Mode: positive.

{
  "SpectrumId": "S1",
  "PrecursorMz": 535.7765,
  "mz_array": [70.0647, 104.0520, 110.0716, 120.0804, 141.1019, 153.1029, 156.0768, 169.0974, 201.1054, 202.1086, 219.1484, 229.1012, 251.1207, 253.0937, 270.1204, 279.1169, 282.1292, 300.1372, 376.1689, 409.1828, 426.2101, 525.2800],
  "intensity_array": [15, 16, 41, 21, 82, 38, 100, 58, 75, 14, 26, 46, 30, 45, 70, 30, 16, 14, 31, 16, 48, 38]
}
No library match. No confident formula. Small ions: 153.1029 C8H13N2O+, 120.0804 C8H10N+, 70.0647 C4H8N+. RT = 3.9 min

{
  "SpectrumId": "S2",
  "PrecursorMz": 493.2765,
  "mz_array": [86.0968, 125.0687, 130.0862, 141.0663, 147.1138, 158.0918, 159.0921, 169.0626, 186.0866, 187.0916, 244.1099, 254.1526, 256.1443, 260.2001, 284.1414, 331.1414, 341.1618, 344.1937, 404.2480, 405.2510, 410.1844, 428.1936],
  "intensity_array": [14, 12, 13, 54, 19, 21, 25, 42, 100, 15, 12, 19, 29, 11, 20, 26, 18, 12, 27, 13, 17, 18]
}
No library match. No confident formula. Small ions: 159.0921 C10H11N2+, 86.0968 C5H12N+. RT = 4.0 min

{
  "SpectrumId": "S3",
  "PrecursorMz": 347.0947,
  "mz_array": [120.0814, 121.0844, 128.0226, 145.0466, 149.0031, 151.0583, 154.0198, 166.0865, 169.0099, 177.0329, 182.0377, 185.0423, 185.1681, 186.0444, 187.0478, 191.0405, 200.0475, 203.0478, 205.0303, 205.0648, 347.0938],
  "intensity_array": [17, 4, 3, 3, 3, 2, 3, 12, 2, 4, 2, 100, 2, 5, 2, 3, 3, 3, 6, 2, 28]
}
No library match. No confident formula. Losses from the precursor: C6H10O5 to 185.0423. Small ions: 120.0814 C8H10N+. RT = 0.5 min

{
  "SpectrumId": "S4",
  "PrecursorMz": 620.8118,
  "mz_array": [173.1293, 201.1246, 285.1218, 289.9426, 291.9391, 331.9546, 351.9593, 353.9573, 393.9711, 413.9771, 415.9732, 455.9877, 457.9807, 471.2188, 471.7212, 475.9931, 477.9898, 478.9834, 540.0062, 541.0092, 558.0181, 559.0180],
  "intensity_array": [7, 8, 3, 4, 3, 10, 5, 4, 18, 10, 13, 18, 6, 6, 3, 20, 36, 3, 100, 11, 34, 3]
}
Likely inorganic or metal-containing ion. RT = 3.4 min

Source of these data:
Source given for the study: food metagenome
Mass spectrometer: maXis
Material: beverage
Extract: ethanol-water
Method: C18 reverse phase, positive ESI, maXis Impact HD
Study: GFOP - Food - Plate1-26;28
